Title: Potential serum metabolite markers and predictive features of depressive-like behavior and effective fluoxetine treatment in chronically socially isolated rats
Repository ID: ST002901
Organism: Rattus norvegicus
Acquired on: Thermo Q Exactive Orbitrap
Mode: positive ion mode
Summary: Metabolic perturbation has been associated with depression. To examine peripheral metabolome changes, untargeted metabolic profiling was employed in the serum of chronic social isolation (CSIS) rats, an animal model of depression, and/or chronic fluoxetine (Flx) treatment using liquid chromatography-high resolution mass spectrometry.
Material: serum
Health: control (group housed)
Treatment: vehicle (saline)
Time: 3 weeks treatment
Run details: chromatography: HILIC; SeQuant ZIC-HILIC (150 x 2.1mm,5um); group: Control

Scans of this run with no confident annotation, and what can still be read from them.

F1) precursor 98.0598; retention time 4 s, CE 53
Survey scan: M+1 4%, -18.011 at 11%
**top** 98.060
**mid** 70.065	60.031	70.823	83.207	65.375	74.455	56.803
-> Composition C5H8NO+; not identified further. This scan alone may not settle the call.

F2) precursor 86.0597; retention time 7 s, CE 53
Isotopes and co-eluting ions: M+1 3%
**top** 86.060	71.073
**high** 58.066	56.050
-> Likely formula C4H7NO ([M+H]+, ion C4H8NO+).

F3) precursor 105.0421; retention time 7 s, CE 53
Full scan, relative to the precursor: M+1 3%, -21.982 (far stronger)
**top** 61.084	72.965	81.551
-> Composition C4H6N2Na+; not identified further. This ion alone may not settle the call. Some main peaks are unassigned, so the spectrum may be mixed.

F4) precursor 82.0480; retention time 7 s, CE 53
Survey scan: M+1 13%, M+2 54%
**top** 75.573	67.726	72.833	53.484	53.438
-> Composition C4H5N2+; not identified further. What was isolated is the M+1 isotope of that ion.

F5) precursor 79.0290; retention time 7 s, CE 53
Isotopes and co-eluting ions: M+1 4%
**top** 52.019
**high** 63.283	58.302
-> Likely formula C4H2N2 ([M+H]+, ion C4H3N2+). This scan alone may not settle the call. Estimated probability 0.79.
Peaks: 52.019: C3H2N+ loss of HCN

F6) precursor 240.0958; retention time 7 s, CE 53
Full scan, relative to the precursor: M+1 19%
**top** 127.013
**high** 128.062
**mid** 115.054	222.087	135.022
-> Composition C13H17ClNO+; not identified further. What was isolated is the M+2 isotope of that ion.

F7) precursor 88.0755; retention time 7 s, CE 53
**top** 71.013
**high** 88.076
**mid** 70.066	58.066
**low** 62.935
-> Likely formula C4H9NO ([M+H]+, ion C4H10NO+). Some main peaks are unassigned, so the spectrum may be mixed. The spectrum may be mixed.

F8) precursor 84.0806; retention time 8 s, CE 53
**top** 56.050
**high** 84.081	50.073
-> Composition C5H10N+; not identified further. This scan alone may not settle the call. Estimated probability 0.97. The spectrum may be mixed.
Peaks: 56.050: C3H6N+ loss of C2H4; 84.081: C5H10N+ (precursor)

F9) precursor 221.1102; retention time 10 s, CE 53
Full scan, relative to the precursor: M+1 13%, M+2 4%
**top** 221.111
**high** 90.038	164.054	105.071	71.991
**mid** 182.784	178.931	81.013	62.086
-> [M+H]+ of C12H16N2S; probably Xylazine, Cc1cccc(C)c1NC1=NCCCS1 or a near isomer. Likely class: Benzene and substituted derivatives. Estimated probability 0.89.
Peaks: 71.991: C2H2NS+ loss of C10H15N; 90.038: C3H8NS+ loss of C9H9N; 105.071: C8H9+ loss of C4H8N2S; 164.054: C9H10NS+ loss of C3H7N; 221.111: C12H17N2S+ (precursor)
Ranked candidates for C12H16N2S [M+H]+: Xylazine, Cc1cccc(C)c1NC1=NCCCS1: 0.44; none of these: 0.56

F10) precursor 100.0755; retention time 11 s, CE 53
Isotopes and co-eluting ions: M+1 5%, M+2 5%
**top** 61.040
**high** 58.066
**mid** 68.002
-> Tentative composition C5H10NO+. Some main peaks are unassigned, so the spectrum may be mixed.

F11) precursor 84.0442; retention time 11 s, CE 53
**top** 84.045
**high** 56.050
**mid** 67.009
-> Likely formula C4H5NO ([M+H]+, ion C4H6NO+). Estimated probability 0.88. The spectrum may be mixed.
Peaks: 56.050: C3H6N+ loss of CO; 84.045: C4H6NO+ (precursor)

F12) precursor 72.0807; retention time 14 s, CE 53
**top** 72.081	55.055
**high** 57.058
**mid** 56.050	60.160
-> Likely formula C4H9N ([M+H]+, ion C4H10N+). Estimated probability 0.85.
Peaks: 55.055: C4H7+ loss of NH3; 56.050: C3H6N+ loss of CH4; 72.081: C4H10N+ (precursor)

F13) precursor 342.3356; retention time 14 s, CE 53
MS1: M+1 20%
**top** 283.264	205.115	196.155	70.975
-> Tentative composition C21H44NO2+. Some main peaks are unassigned, so the spectrum may be mixed.

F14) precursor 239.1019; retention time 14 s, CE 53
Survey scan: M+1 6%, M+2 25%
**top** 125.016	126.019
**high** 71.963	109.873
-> Tentative composition C11H15N2O4+. This scan alone may not settle the call. Some main peaks are unassigned, so the spectrum may be mixed.

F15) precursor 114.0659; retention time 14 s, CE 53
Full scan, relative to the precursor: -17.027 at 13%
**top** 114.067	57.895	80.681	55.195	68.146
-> Tentative composition C4H8N3O+. This scan alone may not settle the call.

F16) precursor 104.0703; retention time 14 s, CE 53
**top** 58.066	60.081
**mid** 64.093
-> Likely formula C4H9NO2 ([M+H]+, ion C4H10NO2+). Estimated probability 0.77. The spectrum may be mixed.
Peaks: 58.066: C3H8N+ loss of CH2O2; 60.081: C3H10N+ loss of CO2
Ranked candidates for C4H9NO2 [M+H]+: Dimethylglycine, CN(C)CC(=O)O: 0.27; N-Ethylglycine, CCNCC(=O)O: 0.08; 3-amino-1-hydroxybutan-2-one, CC(N)C(=O)CO: 0.04; none of these: 0.61

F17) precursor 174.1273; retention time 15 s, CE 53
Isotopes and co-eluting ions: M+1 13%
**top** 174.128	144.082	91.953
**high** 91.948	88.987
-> Composition C12H16N+; not identified further.

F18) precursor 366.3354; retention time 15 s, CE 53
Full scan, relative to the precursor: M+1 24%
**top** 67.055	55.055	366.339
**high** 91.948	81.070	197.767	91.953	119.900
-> Tentative composition C23H44NO2+. Estimated probability 0.63.
Peaks: 55.055: C4H7+; 67.055: C5H7+; 81.070: C6H9+; 366.339: C23H44NO2+ (precursor)

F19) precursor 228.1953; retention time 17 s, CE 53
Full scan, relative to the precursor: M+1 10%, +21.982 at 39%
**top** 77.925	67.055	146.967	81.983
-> Tentative composition C13H26NO2+. Some main peaks are unassigned, so the spectrum may be mixed.

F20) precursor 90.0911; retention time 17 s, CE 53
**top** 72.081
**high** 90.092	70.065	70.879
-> Tentatively Dimethylethanolamine, CN(C)CCO or a related isomer (C4H11NO, [M+H]+). Estimated probability 0.52. The spectrum may be mixed.
Peaks: 72.081: C4H10N+ loss of H2O; 90.092: C4H12NO+ (precursor)
Ranked candidates for C4H11NO [M+H]+: Dimethylethanolamine, CN(C)CCO: 0.45; none of these: 0.55

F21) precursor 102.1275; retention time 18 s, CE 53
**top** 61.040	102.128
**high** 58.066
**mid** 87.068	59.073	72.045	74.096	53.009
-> Likely formula C6H15N ([M+H]+, ion C6H16N+). The spectrum may be mixed.

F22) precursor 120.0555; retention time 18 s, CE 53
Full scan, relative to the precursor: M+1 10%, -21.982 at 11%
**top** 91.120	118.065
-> Composition C6H6N3+; not identified further. This scan alone may not settle the call. Some main peaks are unassigned, so the spectrum may be mixed.
